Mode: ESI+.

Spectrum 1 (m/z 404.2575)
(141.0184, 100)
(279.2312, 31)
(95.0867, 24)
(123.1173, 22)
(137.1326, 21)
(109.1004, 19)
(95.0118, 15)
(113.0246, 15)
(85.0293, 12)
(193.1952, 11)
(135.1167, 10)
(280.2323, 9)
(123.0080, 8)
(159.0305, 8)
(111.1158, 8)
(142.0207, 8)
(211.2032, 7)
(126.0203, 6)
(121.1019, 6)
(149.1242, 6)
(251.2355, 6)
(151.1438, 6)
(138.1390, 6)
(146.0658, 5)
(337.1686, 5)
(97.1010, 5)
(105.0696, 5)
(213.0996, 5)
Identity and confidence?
Small ions: 141.0184 C6H5O4+, 137.1326 C10H17+, 135.1167 C10H15+, 123.1173 C9H15+, 109.1004 C8H13+, 105.0696 C8H9+, 97.1010 C7H13+. RT = 174 s

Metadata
Organism: Mus musculus
Instrument: impact
Run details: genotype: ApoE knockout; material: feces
Study: ApoE-Knockout Mice Hypoxia Antibiotics
